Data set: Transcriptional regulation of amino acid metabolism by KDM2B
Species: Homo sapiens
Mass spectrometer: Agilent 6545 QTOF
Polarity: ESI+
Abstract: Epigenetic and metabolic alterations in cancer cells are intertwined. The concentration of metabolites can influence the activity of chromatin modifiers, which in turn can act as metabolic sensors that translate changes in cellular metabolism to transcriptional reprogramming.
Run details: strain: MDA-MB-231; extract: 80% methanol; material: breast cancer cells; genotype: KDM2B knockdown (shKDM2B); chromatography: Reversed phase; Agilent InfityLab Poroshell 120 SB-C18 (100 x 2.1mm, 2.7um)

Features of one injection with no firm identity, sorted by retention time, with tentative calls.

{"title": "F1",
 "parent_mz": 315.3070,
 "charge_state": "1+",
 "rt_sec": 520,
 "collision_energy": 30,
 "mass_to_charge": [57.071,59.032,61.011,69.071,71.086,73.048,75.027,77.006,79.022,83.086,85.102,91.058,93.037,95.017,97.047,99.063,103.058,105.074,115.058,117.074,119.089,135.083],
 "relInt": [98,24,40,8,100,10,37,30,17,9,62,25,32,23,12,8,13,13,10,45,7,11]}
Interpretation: Small ions: 85.102 C6H13+, 83.086 C6H11+, 71.086 C5H11+, 69.071 C5H9+. No formula scored well. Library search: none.

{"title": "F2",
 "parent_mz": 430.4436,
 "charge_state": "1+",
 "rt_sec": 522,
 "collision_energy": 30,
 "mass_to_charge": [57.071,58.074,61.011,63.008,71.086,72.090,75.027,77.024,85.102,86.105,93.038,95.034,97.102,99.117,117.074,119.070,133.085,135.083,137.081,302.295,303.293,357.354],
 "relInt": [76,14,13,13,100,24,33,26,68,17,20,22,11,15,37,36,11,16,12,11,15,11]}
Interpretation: Small ions: 119.070 C5H11O3+, 99.117 C7H15+, 97.102 C7H13+, 85.102 C6H13+, 77.024 C2H5O3+, 71.086 C5H11+. No formula scored well. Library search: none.

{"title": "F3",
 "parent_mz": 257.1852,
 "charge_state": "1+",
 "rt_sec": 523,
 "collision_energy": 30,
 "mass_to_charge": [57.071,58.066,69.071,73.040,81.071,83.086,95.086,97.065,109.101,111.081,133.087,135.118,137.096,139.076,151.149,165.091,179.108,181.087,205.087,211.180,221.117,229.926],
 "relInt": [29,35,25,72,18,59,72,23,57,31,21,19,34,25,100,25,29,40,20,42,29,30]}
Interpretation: Likely formula C13H24N2O3 ([M+H]+, ion C13H25N2O3+). (p = 0.85).
Fragment ions: 211.180 C12H23N2O+ (loss of CH2O2); 165.091 C10H13O2+ (loss of C3H12N2O); 151.149 C11H19+; 139.076 C8H11O2+; 137.096 C9H13O+; 135.118 C10H15+; 111.081 C7H11O+; 109.101 C8H13+; 97.065 C6H9O+; 95.086 C7H11+; 83.086 C6H11+; 81.071 C6H9+; 73.040 C2H5N2O+; 69.071 C5H9+; 57.071 C4H9+

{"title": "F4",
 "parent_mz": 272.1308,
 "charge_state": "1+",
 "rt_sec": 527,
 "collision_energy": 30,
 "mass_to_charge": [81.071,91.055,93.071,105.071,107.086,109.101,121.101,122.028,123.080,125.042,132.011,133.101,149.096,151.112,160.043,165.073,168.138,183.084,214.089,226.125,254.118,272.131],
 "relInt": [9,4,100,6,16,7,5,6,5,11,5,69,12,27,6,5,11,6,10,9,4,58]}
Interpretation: Tentative composition C13H22NO3S+. (p = 0.78).
Fragment ions: 272.131 C13H22NO3S+ precursor; 183.084 C10H15OS+ (loss of C3H7NO2); 168.138 C10H18NO+; 160.043 C6H10NO2S+; 151.112 C10H15O+; 149.096 C10H13O+; 133.101 C10H13+; 132.011 C4H6NO2S+; 125.042 C7H9S+; 123.080 C8H11O+; 122.028 C3H8NO2S+; 121.101 C9H13+; 109.101 C8H13+; 107.086 C8H11+; 105.071 C8H9+; 93.071 C7H9+; 91.055 C7H7+; 81.071 C6H9+

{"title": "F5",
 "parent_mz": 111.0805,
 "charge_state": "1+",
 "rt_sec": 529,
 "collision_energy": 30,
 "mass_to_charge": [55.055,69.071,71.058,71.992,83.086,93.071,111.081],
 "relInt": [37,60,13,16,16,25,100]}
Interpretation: The ion is C7H11O+. (p = 1.00).
Fragment ions: 111.081 C7H11O+ precursor; 93.071 C7H9+ (loss of H2O); 83.086 C6H11+ (loss of CO); 69.071 C5H9+ (loss of C2H2O); 55.055 C4H7+ (loss of C3H4O)
Structure candidates, most likely first: 5-propyloxolan-2-one, CCCC1CCC(=O)O1 as [M+H-H2O]+ 0.30; 2-Ethyl-5-methylfuran, CCc1ccc(C)o1 as [M+H]+ 0.03; not listed 0.67

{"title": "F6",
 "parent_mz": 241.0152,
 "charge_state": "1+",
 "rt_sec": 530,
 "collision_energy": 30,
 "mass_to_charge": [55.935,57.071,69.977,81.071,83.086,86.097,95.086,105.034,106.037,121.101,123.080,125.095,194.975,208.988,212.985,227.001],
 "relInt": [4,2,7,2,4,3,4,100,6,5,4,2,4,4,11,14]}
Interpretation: Losses from the precursor: C2H4 to 212.985. Ranked ion formulas (unconfirmed): C10H9O5S+ (48% of fragment height). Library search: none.

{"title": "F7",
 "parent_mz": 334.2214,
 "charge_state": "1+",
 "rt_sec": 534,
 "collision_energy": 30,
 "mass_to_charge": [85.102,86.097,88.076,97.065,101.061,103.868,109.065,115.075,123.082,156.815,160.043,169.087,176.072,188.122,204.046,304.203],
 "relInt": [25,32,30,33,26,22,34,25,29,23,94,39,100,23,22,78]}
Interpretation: Tentative composition C16H32NO6+. Another ion of the same compound would help confirm this. (p = 0.71).
Fragment ions: 176.072 C10H10NO2+; 169.087 C9H13O3+; 123.082 C8H11O+; 115.075 C6H11O2+; 109.065 C7H9O+; 97.065 C6H9O+; 88.076 C4H10NO+; 86.097 C5H12N+; 85.102 C6H13+

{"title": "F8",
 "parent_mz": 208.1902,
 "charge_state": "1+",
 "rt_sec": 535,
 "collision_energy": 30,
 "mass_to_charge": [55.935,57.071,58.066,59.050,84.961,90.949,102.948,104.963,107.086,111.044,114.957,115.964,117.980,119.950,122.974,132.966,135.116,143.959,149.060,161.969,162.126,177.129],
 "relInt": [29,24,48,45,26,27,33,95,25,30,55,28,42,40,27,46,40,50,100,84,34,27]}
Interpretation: Tentative composition C10H26NO3+. Another ion of the same compound would help confirm this. Some main peaks are unassigned, so the spectrum may be mixed.
